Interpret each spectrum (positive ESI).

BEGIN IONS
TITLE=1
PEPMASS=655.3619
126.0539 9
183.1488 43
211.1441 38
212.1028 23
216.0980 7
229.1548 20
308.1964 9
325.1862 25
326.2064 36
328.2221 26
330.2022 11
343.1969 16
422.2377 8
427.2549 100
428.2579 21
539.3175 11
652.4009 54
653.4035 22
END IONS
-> Ion C30H51N6O10+, likely [M+H]+ of C30H50N6O10; structure open. Class: Polypeptides. Confidence 0.89. Retention time: 5.2 min.
Annotated peaks: 183.1488 C10H19N2O+ | 126.0539 C6H8NO2+

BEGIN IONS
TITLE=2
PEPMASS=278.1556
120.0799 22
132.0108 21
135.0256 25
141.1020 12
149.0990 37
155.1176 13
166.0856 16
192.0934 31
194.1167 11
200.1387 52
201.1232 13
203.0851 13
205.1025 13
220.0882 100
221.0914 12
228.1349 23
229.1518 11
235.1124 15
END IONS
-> No confident formula. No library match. Retention time: 5.2 min.

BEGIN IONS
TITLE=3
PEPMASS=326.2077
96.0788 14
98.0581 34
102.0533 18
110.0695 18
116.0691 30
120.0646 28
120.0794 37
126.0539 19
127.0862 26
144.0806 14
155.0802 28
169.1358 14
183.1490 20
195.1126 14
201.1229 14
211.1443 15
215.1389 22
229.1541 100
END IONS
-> Best ion formula, uncertain: C16H28N3O4+. A better scan would help confirm this. Confidence 0.70. Retention time: 5.1 min.
Annotated peaks: 229.1541 C11H21N2O3+ (loss of C5H7NO) | 211.1443 C11H19N2O2+ | 201.1229 C9H17N2O3+ | 195.1126 C10H15N2O2+ | 183.1490 C10H19N2O+ | 155.0802 C7H11N2O2+ | 144.0806 C10H10N+ | 127.0862 C6H11N2O+ | 126.0539 C6H8NO2+ | 120.0646 C4H10NO3+ | 116.0691 C5H10NO2+ | 110.0695 C5H8N3+ | 102.0533 C4H8NO2+ | 98.0581 C5H8NO+ | 96.0788 C6H10N+

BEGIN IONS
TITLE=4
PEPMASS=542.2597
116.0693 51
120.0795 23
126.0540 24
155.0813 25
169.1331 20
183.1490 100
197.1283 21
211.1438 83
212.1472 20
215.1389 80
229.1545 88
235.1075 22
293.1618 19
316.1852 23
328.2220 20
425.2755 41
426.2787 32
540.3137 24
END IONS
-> By mass alone: 116.0693 C5H10NO2+. No confident formula. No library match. Retention time: 5.3 min.

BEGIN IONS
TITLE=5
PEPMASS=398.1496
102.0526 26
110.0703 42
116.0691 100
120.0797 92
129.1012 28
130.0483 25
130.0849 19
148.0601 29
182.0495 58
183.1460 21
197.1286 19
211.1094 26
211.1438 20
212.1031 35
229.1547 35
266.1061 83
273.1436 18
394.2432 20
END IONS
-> Best ion formula, uncertain: C16H24N5O5S+. A better scan would help confirm this. Confidence 0.61. Retention time: 5.3 min.
Ranked candidates for C16H23N5O5S [M+H]+: 0.37 2-Methylthioribosyl-trans-zeatin, CSc1nc(NCC=C(C)CO)c2ncn(C3OC(CO)C(O)C3O)c2n1 | 0.63 other
Annotated peaks: 273.1436 C12H21N2O5+ | 266.1061 C11H16N5OS+ | 229.1547 C11H21N2O3+ | 211.1438 C11H19N2O2+ | 130.0849 C6H12NO2+ | 130.0483 C5H8NO3+ | 129.1012 C6H13N2O+ | 116.0691 C5H10NO2+ | 110.0703 C5H8N3+

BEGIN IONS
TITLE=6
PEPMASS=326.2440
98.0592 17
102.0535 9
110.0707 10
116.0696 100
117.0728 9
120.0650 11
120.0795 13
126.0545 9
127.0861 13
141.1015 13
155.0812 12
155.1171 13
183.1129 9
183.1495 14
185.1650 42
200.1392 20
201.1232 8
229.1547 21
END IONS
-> By mass alone: 116.0696 C5H10NO2+, 102.0535 C4H8NO2+. No confident formula. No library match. Retention time: 5.0 min.

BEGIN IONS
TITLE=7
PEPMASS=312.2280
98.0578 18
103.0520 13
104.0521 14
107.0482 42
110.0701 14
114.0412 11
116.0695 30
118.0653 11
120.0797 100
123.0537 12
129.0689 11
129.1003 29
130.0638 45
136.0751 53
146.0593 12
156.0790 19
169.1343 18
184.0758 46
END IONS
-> By mass alone: 116.0695 C5H10NO2+. Candidate ion formulas, none certain: C21H30NO+ 0.30. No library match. Retention time: 5.0 min.

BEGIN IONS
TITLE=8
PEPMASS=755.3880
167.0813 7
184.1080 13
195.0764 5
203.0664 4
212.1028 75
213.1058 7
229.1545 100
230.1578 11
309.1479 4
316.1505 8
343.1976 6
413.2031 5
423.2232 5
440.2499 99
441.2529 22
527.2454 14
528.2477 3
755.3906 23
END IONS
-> Ion C33H55N8O12+, likely [M+H]+ of C33H54N8O12; structure open. Confidence 0.86. Retention time: 5.0 min.
Annotated peaks: 755.3906 C33H55N8O12+ precursor | 195.0764 C9H11N2O3+ | 167.0813 C8H11N2O2+

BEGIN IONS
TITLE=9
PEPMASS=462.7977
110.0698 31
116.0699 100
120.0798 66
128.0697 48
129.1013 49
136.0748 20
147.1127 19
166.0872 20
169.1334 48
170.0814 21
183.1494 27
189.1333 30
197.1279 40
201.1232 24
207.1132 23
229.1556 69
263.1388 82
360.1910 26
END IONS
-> By mass alone: 116.0699 C5H10NO2+. No confident formula. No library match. Retention time: 5.3 min.

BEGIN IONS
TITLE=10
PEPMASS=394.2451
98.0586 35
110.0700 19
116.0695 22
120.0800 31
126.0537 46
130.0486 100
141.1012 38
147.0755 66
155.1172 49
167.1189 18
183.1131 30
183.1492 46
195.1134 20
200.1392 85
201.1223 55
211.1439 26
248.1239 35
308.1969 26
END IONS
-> By mass alone: 116.0695 C5H10NO2+. No confident formula. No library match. Retention time: 4.9 min.

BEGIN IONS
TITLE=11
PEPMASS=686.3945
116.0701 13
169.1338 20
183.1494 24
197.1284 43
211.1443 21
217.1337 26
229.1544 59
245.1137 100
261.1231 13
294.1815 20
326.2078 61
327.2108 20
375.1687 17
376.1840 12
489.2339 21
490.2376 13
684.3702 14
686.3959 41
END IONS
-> Ion C33H52N9O7+, likely [M+H]+ of C33H51N9O7; structure open. A better scan would help confirm this. Confidence 0.76. Retention time: 5.2 min.
Ranked candidates for C33H51N9O7 [M+H]+: 0.45 CCC(C)C(NC(=O)C1CCCN1C(=O)C(Cc1ccccc1)NC(=O)C1CCCN1C(=O)CNC(=O)C(N)CCCNC(=N)N)C(=O)O | 0.55 other
Annotated peaks: 686.3959 C33H52N9O7+ precursor | 490.2376 C22H32N7O6+ | 489.2339 C24H33N4O7+ | 217.1337 C13H17N2O+ | 197.1284 C10H17N2O2+ | 183.1494 C10H19N2O+ | 169.1338 C9H17N2O+ | 116.0701 C5H10NO2+

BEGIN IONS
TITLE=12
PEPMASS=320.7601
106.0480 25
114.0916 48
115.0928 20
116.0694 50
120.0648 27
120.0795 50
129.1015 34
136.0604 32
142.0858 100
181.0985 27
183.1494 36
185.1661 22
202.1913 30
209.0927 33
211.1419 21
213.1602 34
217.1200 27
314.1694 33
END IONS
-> By mass alone: 116.0694 C5H10NO2+, 106.0480 C3H8NO3+. No confident formula. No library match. Retention time: 5.0 min.

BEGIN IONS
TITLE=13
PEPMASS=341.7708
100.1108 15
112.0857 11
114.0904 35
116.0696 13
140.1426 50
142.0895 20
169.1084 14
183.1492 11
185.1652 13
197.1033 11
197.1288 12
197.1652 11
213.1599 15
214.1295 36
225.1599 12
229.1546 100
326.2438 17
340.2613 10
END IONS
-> By mass alone: 140.1426 C9H18N+, 116.0696 C5H10NO2+, 100.1108 C6H14N+. No confident formula. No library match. Retention time: 5.2 min.

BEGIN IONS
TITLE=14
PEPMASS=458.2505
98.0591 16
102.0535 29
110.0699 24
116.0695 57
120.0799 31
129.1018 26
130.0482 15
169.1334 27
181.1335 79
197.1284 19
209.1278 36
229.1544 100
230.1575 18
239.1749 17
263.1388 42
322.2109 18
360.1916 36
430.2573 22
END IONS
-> Best ion formula, uncertain: C22H32N7O4+. A better scan would help confirm this. Confidence 0.67. Retention time: 5.2 min.
Annotated peaks: 430.2573 C21H32N7O3+ (loss of CO) | 322.2109 C17H28N3O3+ | 209.1278 C11H17N2O2+ | 197.1284 C10H17N2O2+ | 181.1335 C10H17N2O+ | 169.1334 C9H17N2O+ | 130.0482 C5H8NO3+ | 129.1018 C6H13N2O+ | 116.0695 C5H10NO2+ | 110.0699 C5H8N3+ | 102.0535 C4H8NO2+ | 98.0591 C5H8NO+

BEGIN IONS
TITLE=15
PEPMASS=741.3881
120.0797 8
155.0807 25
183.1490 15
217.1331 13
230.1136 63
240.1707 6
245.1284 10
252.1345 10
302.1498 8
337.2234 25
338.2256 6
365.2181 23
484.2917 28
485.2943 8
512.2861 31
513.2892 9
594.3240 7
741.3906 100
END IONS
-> [M+H]+ of C36H52N8O9; a weak lead is CCC(C)C(NC(=O)C1CCCN1C(=O)CNC(=O)C1CCCN1C(=O)C(N)Cc1ccccc1)C(=O)N1CCCC1C(=O)NC(CC(N)=O)C(=O)O or something close to it. Confidence 0.54. Retention time: 5.1 min.
Ranked candidates for C36H52N8O9 [M+H]+: 0.54 CCC(C)C(NC(=O)C1CCCN1C(=O)CNC(=O)C1CCCN1C(=O)C(N)Cc1ccccc1)C(=O)N1CCCC1C(=O)NC(CC(N)=O)C(=O)O | 0.03 CC(C)CC(NC(=O)C1CCCN1C(=O)CNC(=O)C1CCCN1C(=O)C(N)Cc1ccccc1)C(=O)N1CCCC1C(=O)NC(CC(N)=O)C(=O)O (in silico) | 0.43 other
Annotated peaks: 741.3906 C36H53N8O9+ precursor | 217.1331 C13H17N2O+ | 183.1490 C10H19N2O+ | 155.0807 C7H11N2O2+

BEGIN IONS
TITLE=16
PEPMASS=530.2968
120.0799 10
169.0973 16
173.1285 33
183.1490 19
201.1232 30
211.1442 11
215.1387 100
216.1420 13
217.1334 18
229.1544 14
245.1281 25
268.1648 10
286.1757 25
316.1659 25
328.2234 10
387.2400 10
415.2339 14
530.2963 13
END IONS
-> Ion C27H40N5O6+, likely [M+H]+ of C27H39N5O6; structure open. A better scan would help confirm this. Confidence 0.70. Retention time: 5.1 min.
Ranked candidates for C27H39N5O6 [M+H]+: 0.20 CCC(C)C(NC(=O)C1CCCN1C(=O)CNC(=O)C1CCCN1C(=O)C(N)Cc1ccccc1)C(=O)O | 0.04 CC(C)CC(NC(=O)C1CCCN1C(=O)CNC(=O)C1CCCN1C(=O)C(N)Cc1ccccc1)C(=O)O (in silico) | 0.76 other
Annotated peaks: 530.2963 C27H40N5O6+ precursor | 316.1659 C17H22N3O3+ | 217.1334 C13H17N2O+ | 215.1387 C10H19N2O3+ | 201.1232 C9H17N2O3+ | 183.1490 C10H19N2O+ | 173.1285 C8H17N2O2+ | 169.0973 C8H13N2O2+

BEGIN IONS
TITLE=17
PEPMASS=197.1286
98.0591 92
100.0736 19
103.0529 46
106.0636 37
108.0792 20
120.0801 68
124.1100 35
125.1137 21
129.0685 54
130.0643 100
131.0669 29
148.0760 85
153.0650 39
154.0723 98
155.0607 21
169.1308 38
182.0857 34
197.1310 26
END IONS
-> Candidate ion formulas, none certain: C10H17N2O2+ 0.17. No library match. Retention time: 5.0 min.

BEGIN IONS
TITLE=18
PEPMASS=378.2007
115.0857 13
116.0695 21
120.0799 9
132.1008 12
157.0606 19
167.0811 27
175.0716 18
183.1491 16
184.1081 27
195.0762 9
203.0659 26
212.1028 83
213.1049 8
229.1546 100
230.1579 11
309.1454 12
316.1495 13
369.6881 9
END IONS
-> Probably not a sample metabolite as such: magnesium adduct ion, MgC18H30N2O5+. Confidence 0.60. Retention time: 5.0 min.

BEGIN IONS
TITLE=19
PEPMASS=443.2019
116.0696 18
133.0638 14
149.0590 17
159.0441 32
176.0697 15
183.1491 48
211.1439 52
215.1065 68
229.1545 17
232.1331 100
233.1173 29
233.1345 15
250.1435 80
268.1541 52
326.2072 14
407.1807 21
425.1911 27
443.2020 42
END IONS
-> Likely Amicoumacin B, CC(C)CC(NC(=O)C(O)C(O)C(N)CC(=O)O)C(O)Cc1cccc(O)c1C(=O)O (C20H30N2O9, [M+H]+). Class: Carboxylic acids and derivatives. Confidence 0.75. Retention time: 5.2 min.
Ranked candidates for C20H30N2O9 [M+H]+: 0.75 Amicoumacin B, CC(C)CC(NC(=O)C(O)C(O)C(N)CC(=O)O)C(O)Cc1cccc(O)c1C(=O)O | 0.25 other
Annotated peaks: 443.2020 C20H31N2O9+ precursor | 425.1911 C20H29N2O8+ (loss of H2O) | 407.1807 C20H27N2O7+ (loss of 2 H2O) | 268.1541 C14H22NO4+ (piece *NC(CC(C)C)C(O)Cc1cccc(O)c1C(=O)O) | 250.1435 C14H20NO3+ | 233.1173 C14H17O3+ | 232.1331 C14H18NO2+ | 215.1065 C14H15O2+ | 211.1439 C11H19N2O2+ | 183.1491 C10H19N2O+ | 176.0697 C10H10NO2+ | 159.0441 C10H7O2+ | 149.0590 C9H9O2+ | 133.0638 C9H9O+ | 116.0696 C5H10NO2+

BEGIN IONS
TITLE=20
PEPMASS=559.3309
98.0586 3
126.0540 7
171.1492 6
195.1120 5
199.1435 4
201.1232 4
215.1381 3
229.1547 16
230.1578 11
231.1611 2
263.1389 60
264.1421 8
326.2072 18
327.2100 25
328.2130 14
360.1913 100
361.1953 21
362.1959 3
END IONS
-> Best ion formula, uncertain: C29H44N5O6+. What was isolated is the M+1 isotope of that ion. Confidence 0.67. Retention time: 5.4 min.

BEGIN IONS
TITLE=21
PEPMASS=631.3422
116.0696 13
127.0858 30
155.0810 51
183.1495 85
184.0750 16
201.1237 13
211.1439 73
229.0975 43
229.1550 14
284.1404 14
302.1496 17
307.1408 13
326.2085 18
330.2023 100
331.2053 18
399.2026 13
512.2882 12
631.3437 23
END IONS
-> Ion C31H47N6O8+, likely [M+H]+ of C31H46N6O8; structure open. A better scan would help confirm this. Confidence 0.81. Retention time: 5.3 min.
Annotated peaks: 631.3437 C31H47N6O8+ precursor | 211.1439 C11H19N2O2+ | 184.0750 C12H10NO+ | 183.1495 C10H19N2O+ | 155.0810 C7H11N2O2+ | 127.0858 C6H11N2O+ | 116.0696 C5H10NO2+

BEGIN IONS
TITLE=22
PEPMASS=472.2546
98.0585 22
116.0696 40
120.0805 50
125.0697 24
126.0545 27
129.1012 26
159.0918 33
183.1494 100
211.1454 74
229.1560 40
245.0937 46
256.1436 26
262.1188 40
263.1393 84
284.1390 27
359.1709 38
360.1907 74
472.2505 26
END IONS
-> Ion C24H34N5O5+, likely [M+H]+ of C24H33N5O5; structure open. Confidence 0.82. Retention time: 5.2 min.
Annotated peaks: 472.2505 C24H34N5O5+ precursor | 360.1907 C19H26N3O4+ | 256.1436 C15H18N3O+ | 245.0937 C18H13O+ | 229.1560 C16H21O+ | 211.1454 C16H19+ | 183.1494 C10H19N2O+ | 159.0918 C10H11N2+ | 129.1012 C6H13N2O+ | 126.0545 C6H8NO2+ | 125.0697 C6H9N2O+ | 116.0696 C5H10NO2+ | 98.0585 C5H8NO+

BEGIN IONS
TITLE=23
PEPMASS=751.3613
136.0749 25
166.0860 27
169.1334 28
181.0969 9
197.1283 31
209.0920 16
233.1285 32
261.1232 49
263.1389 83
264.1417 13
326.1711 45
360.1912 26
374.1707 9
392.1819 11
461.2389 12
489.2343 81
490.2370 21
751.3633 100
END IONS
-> Likely CC(C)C(NC(=O)C1CCCN1C(=O)C(N)Cc1ccc(O)cc1)C(=O)NC(CCC(=O)O)C(=O)N1CCCC1C(=O)NC(Cc1ccccc1)C(=O)O or a close isomer (C38H50N6O10, [M+H]+). Class: Carboxylic acids and derivatives. Confidence 0.78. Retention time: 5.4 min.
Ranked candidates for C38H50N6O10 [M+H]+: 0.78 CC(C)C(NC(=O)C1CCCN1C(=O)C(N)Cc1ccc(O)cc1)C(=O)NC(CCC(=O)O)C(=O)N1CCCC1C(=O)NC(Cc1ccccc1)C(=O)O | 0.22 other
Annotated peaks: 751.3633 C38H51N6O10+ precursor | 209.0920 C10H13N2O3+ | 197.1283 C10H17N2O2+ | 181.0969 C9H13N2O2+ | 169.1334 C9H17N2O+ | 166.0860 C9H12NO2+ | 136.0749 C8H10NO+

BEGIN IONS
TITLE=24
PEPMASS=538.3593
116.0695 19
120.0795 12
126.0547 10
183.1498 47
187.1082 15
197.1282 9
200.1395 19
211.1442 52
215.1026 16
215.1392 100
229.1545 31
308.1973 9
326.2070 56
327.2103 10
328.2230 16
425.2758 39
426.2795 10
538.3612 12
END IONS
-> By mass alone: 116.0695 C5H10NO2+. No confident formula. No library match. Retention time: 5.4 min.

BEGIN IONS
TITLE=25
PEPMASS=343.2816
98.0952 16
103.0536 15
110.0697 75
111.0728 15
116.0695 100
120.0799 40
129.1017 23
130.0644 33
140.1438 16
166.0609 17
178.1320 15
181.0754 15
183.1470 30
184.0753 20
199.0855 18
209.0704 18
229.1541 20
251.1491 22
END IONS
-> Best ion formula, uncertain: C16H35N6O2+. A better scan would help confirm this. Confidence 0.71. Retention time: 5.0 min.
Annotated peaks: 184.0753 C12H10NO+ | 183.1470 C10H19N2O+ | 181.0754 C12H9N2+ | 178.1320 C10H16N3+ | 166.0609 C7H8N3O2+ | 140.1438 C9H18N+ | 130.0644 C9H8N+ | 129.1017 C6H13N2O+ | 116.0695 C5H10NO2+ | 110.0697 C5H8N3+ | 103.0536 C8H7+ | 98.0952 C6H12N+

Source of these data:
Source: Photorhabdus or Xenorhabdus
Instrument: impact
Preparation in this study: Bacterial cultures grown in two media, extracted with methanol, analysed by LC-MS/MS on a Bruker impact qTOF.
Extract: methanol
Material: bacterial culture extract
Method: Bruker impact qTOF LC-MS/MS
Dataset: PhotoXeno Thai screen
